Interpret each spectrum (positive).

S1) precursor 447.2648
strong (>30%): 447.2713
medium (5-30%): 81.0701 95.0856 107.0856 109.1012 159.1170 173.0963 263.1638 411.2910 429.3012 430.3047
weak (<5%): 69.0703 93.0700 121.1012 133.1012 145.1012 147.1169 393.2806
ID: By mass alone: 159.1170 C12H15+, 147.1169 C11H15+, 145.1012 C11H13+, 133.1012 C10H13+, 121.1012 C9H13+, 109.1012 C8H13+, 107.0856 C8H11+, 95.0856 C7H11+, 93.0700 C7H9+, 81.0701 C6H9+, 69.0703 C5H9+. RT = 3.7 min

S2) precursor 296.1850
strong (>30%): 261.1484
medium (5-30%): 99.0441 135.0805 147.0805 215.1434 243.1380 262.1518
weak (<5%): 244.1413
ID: Tentative composition C16H26NO4+. Estimated probability 0.52. RT = 3.7 min.
Annotated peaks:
- m/z 261.1484 C16H21O3+
- m/z 243.1380 C16H19O2+
- m/z 215.1434 C15H19O+
- m/z 147.0805 C10H11O+
- m/z 135.0805 C9H11O+
- m/z 99.0441 C5H7O2+

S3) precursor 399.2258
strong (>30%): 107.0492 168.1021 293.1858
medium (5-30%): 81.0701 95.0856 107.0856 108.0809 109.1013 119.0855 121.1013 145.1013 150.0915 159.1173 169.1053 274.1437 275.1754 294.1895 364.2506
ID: Likely formula C23H30N2O4 ([M+H]+, ion C23H31N2O4+). Estimated probability 0.78. RT = 3.7 min.
Annotated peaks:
- m/z 293.1858 C16H25N2O3+
- m/z 275.1754 C16H23N2O2+
- m/z 274.1437 C16H20NO3+
- m/z 168.1021 C9H14NO2+
- m/z 159.1173 C12H15+
- m/z 150.0915 C9H12NO+
- m/z 145.1013 C11H13+
- m/z 121.1013 C9H13+
- m/z 119.0855 C9H11+
- m/z 109.1013 C8H13+
- m/z 108.0809 C7H10N+
- m/z 107.0856 C8H11+
- m/z 107.0492 C7H7O+
- m/z 95.0856 C7H11+
- m/z 81.0701 C6H9+

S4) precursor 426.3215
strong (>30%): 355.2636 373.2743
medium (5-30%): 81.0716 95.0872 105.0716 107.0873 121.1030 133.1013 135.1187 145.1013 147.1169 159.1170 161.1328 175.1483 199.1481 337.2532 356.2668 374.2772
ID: [M+NH4]+ of C24H40O5, probably Muricholic acid, CC(CCC(=O)O)C1CCC2C3C(O)C(O)C4CC(O)CCC4(C)C3CCC12C. Likely class: Steroids and steroid derivatives. Estimated probability 0.72. RT = 3.7 min.
Structure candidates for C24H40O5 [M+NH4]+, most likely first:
- Muricholic acid, CC(CCC(=O)O)C1CCC2C3C(O)C(O)C4CC(O)CCC4(C)C3CCC12C: 72%
- CC(CCC(=O)O)C1CCC2C3C(O)CC4CC(O)CCC4(C)C3C(O)CC12C: 5%
- not listed: 23%
Annotated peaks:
- m/z 373.2743 C24H37O3+
- m/z 355.2636 C24H35O2+
- m/z 337.2532 C24H33O+
- m/z 199.1481 C15H19+
- m/z 175.1483 C13H19+
- m/z 161.1328 C12H17+
- m/z 159.1170 C12H15+
- m/z 147.1169 C11H15+
- m/z 145.1013 C11H13+
- m/z 133.1013 C10H13+

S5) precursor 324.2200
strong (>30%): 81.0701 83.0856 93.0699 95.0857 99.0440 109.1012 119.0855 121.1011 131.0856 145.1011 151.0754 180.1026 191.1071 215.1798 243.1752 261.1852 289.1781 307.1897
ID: By mass alone: 145.1011 C11H13+, 131.0856 C10H11+, 121.1011 C9H13+, 119.0855 C9H11+, 109.1012 C8H13+, 95.0857 C7H11+, 93.0699 C7H9+, 83.0856 C6H11+, 81.0701 C6H9+. RT = 3.7 min

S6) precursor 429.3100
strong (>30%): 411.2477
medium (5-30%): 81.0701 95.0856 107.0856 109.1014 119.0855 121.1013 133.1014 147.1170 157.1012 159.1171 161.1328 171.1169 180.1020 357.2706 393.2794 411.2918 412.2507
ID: By mass alone: 171.1169 C13H15+, 161.1328 C12H17+, 159.1171 C12H15+, 157.1012 C12H13+, 147.1170 C11H15+, 133.1014 C10H13+, 121.1013 C9H13+, 119.0855 C9H11+, 109.1014 C8H13+, 107.0856 C8H11+, 95.0856 C7H11+, 81.0701 C6H9+. RT = 3.7 min

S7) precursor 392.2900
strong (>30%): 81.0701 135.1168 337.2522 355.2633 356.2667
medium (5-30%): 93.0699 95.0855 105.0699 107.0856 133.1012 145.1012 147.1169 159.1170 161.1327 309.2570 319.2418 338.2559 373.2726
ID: Tentative composition C24H39O4+. What was isolated is the M+1 isotope of that ion. Estimated probability 0.82. RT = 3.7 min

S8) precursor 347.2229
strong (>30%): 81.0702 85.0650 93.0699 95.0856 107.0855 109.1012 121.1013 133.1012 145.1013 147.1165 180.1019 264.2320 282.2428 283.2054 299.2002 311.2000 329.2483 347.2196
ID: Likely formula C21H30O4 ([M+H]+, ion C21H31O4+). A better scan would help confirm this. Estimated probability 0.77. RT = 3.7 min.
Annotated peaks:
- m/z 347.2196 C21H31O4+ (precursor)
- m/z 311.2000 C21H27O2+
- m/z 299.2002 C20H27O2+
- m/z 283.2054 C20H27O+
- m/z 147.1165 C11H15+
- m/z 145.1013 C11H13+
- m/z 133.1012 C10H13+
- m/z 121.1013 C9H13+
- m/z 109.1012 C8H13+
- m/z 107.0855 C8H11+
- m/z 95.0856 C7H11+
- m/z 93.0699 C7H9+
- m/z 85.0650 C5H9O+
- m/z 81.0702 C6H9+

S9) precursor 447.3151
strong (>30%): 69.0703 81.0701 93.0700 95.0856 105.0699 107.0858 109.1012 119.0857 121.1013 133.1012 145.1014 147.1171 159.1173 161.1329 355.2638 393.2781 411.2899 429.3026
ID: Mass differences fit H2O to 429.3026. By mass alone: 161.1329 C12H17+, 159.1173 C12H15+, 147.1171 C11H15+, 145.1014 C11H13+, 133.1012 C10H13+, 121.1013 C9H13+, 119.0857 C9H11+, 109.1012 C8H13+, 107.0858 C8H11+, 105.0699 C8H9+, 95.0856 C7H11+, 93.0700 C7H9+, 81.0701 C6H9+, 69.0703 C5H9+. RT = 3.8 min

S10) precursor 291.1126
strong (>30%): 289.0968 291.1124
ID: Formula candidates: C18H15N2O2+, score 0.84. If right, neutral C18H14N2O2, [M+H]+. RT = 3.8 min

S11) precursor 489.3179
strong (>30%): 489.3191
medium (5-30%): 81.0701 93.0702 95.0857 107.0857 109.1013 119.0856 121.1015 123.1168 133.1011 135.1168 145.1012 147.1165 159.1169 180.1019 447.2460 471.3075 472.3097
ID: Tentative composition C29H45O6+. A better scan would help confirm this. Estimated probability 0.63. RT = 3.8 min.
Annotated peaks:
- m/z 489.3191 C29H45O6+ (precursor)
- m/z 471.3075 C29H43O5+
- m/z 159.1169 C12H15+
- m/z 147.1165 C11H15+
- m/z 145.1012 C11H13+
- m/z 135.1168 C10H15+
- m/z 133.1011 C10H13+
- m/z 123.1168 C9H15+
- m/z 121.1015 C9H13+
- m/z 119.0856 C9H11+
- m/z 109.1013 C8H13+
- m/z 107.0857 C8H11+
- m/z 95.0857 C7H11+
- m/z 93.0702 C7H9+
- m/z 81.0701 C6H9+

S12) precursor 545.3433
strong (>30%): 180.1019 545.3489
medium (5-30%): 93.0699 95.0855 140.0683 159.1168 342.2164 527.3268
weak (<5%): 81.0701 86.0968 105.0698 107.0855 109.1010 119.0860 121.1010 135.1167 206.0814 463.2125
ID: By mass alone: 159.1168 C12H15+, 135.1167 C10H15+, 121.1010 C9H13+, 119.0860 C9H11+, 109.1010 C8H13+, 107.0855 C8H11+, 105.0698 C8H9+, 95.0855 C7H11+, 93.0699 C7H9+, 86.0968 C5H12N+, 81.0701 C6H9+. RT = 3.8 min

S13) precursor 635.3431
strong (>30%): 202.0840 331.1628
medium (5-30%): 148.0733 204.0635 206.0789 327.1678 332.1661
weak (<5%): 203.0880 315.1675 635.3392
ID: Likely formula C33H48N4O7 ([M+Na]+, ion C33H48N4NaO7+). Likely class: Tetrapyrroles and derivatives. Another ion of the same compound would help confirm this. Estimated probability 0.82. RT = 3.8 min.
Annotated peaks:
- m/z 635.3392 C33H48N4NaO7+ (precursor)
- m/z 206.0789 C9H13NNaO3+
- m/z 204.0635 C9H11NNaO3+
- m/z 202.0840 C10H13NNaO2+
- m/z 148.0733 C7H11NNaO+

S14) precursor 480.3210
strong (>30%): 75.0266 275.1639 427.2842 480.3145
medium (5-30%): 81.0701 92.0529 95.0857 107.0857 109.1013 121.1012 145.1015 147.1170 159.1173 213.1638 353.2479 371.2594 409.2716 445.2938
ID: By mass alone: 159.1173 C12H15+, 147.1170 C11H15+, 145.1015 C11H13+, 121.1012 C9H13+, 109.1013 C8H13+, 107.0857 C8H11+, 95.0857 C7H11+, 81.0701 C6H9+. RT = 3.8 min

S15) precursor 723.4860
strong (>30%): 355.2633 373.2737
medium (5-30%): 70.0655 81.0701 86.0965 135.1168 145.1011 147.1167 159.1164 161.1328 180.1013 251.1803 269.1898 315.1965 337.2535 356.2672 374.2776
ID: By mass alone: 161.1328 C12H17+, 159.1164 C12H15+, 147.1167 C11H15+, 145.1011 C11H13+, 135.1168 C10H15+, 86.0965 C5H12N+, 81.0701 C6H9+, 70.0655 C4H8N+. RT = 3.8 min

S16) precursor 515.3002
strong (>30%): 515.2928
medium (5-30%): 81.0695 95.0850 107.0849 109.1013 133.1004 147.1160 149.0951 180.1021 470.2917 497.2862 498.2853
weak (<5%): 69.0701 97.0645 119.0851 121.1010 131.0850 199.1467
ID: By mass alone: 121.1010 C9H13+, 119.0851 C9H11+, 109.1013 C8H13+, 95.0850 C7H11+, 81.0695 C6H9+, 69.0701 C5H9+. RT = 3.8 min

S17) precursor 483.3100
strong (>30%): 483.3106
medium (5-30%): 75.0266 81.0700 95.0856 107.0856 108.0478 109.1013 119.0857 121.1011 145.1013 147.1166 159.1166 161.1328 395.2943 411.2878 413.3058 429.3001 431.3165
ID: Tentative composition C28H44NaO5+. Estimated probability 0.59. RT = 3.8 min.
Annotated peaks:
- m/z 483.3106 C28H44NaO5+ (precursor)
- m/z 161.1328 C12H17+
- m/z 159.1166 C12H15+
- m/z 147.1166 C11H15+
- m/z 145.1013 C11H13+
- m/z 121.1011 C9H13+
- m/z 119.0857 C9H11+
- m/z 109.1013 C8H13+
- m/z 107.0856 C8H11+
- m/z 95.0856 C7H11+
- m/z 81.0700 C6H9+

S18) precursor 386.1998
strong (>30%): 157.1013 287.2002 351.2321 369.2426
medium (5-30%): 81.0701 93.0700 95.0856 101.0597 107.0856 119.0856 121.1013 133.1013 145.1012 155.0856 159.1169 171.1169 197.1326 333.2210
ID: By mass alone: 171.1169 C13H15+, 159.1169 C12H15+, 157.1013 C12H13+, 155.0856 C12H11+, 145.1012 C11H13+, 133.1013 C10H13+, 121.1013 C9H13+, 119.0856 C9H11+, 107.0856 C8H11+, 95.0856 C7H11+, 93.0700 C7H9+, 81.0701 C6H9+. RT = 3.8 min

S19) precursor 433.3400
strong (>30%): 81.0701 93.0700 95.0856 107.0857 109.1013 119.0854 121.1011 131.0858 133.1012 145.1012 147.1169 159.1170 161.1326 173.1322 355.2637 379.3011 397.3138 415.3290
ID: Mass differences fit H2O to 415.3290. By mass alone: 173.1322 C13H17+, 161.1326 C12H17+, 159.1170 C12H15+, 147.1169 C11H15+, 145.1012 C11H13+, 133.1012 C10H13+, 131.0858 C10H11+, 121.1011 C9H13+, 119.0854 C9H11+, 109.1013 C8H13+, 107.0857 C8H11+, 95.0856 C7H11+, 93.0700 C7H9+, 81.0701 C6H9+. Formula candidates: C26H45N2O3+, score 0.48. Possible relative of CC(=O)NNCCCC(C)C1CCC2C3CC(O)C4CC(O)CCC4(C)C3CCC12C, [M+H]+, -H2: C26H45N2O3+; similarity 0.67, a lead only. RT = 3.8 min

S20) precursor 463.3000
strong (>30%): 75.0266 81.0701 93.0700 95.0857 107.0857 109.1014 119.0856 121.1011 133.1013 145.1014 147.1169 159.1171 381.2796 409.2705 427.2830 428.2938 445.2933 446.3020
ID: Mass differences fit 3 H2O to 409.2705. By mass alone: 159.1171 C12H15+, 147.1169 C11H15+, 145.1014 C11H13+, 133.1013 C10H13+, 121.1011 C9H13+, 119.0856 C9H11+, 109.1014 C8H13+, 107.0857 C8H11+, 95.0857 C7H11+, 93.0700 C7H9+, 81.0701 C6H9+. RT = 3.8 min

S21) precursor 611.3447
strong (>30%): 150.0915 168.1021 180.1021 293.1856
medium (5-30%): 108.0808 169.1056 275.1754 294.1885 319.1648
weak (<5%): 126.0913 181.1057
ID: Tentative composition C33H47N4O7+. Likely class: Tetrapyrroles and derivatives. Estimated probability 0.85. RT = 3.9 min.
Annotated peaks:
- m/z 319.1648 C17H23N2O4+
- m/z 293.1856 C16H25N2O3+
- m/z 275.1754 C16H23N2O2+
- m/z 180.1021 C10H14NO2+
- m/z 168.1021 C9H14NO2+
- m/z 150.0915 C9H12NO+
- m/z 126.0913 C7H12NO+
- m/z 108.0808 C7H10N+

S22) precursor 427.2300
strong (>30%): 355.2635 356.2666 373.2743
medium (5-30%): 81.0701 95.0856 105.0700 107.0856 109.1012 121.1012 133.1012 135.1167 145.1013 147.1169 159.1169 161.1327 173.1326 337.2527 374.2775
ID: Tentative composition C20H36NaO8+. Another ion of the same compound would help confirm this. RT = 3.9 min

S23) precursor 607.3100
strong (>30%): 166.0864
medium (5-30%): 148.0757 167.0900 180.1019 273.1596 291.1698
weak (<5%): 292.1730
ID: Tentative composition C33H43N4O7+. Likely class: Tetrapyrroles and derivatives. Estimated probability 0.88. RT = 3.9 min.
Annotated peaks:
- m/z 291.1698 C16H23N2O3+
- m/z 273.1596 C16H21N2O2+
- m/z 180.1019 C10H14NO2+
- m/z 166.0864 C9H12NO2+
- m/z 148.0757 C9H10NO+

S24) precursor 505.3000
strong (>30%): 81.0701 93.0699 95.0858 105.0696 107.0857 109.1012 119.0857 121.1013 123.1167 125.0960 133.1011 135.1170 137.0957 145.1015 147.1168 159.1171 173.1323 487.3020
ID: By mass alone: 173.1323 C13H17+, 159.1171 C12H15+, 147.1168 C11H15+, 145.1015 C11H13+, 135.1170 C10H15+, 133.1011 C10H13+, 123.1167 C9H15+, 121.1013 C9H13+, 119.0857 C9H11+, 109.1012 C8H13+, 107.0857 C8H11+, 105.0696 C8H9+, 95.0858 C7H11+, 93.0699 C7H9+, 81.0701 C6H9+. Formula candidates: C25H45O10+, score 0.38. RT = 3.9 min

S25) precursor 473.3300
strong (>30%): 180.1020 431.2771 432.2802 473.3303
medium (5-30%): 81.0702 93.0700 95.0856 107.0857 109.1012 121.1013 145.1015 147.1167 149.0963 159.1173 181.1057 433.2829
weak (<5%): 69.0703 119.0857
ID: Tentative composition C29H45O5+. A better scan would help confirm this. Estimated probability 0.72. RT = 3.9 min.
Annotated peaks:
- m/z 473.3303 C29H45O5+ (precursor)
- m/z 431.2771 C26H39O5+
- m/z 159.1173 C12H15+
- m/z 149.0963 C10H13O+
- m/z 147.1167 C11H15+
- m/z 145.1015 C11H13+
- m/z 121.1013 C9H13+
- m/z 119.0857 C9H11+
- m/z 109.1012 C8H13+
- m/z 107.0857 C8H11+
- m/z 95.0856 C7H11+
- m/z 93.0700 C7H9+
- m/z 81.0702 C6H9+
- m/z 69.0703 C5H9+

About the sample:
Organism or sample type: Rattus norvegicus
MS platform: Q Exactive
Sample metadata: material: feces
Project: ONR RatStudy
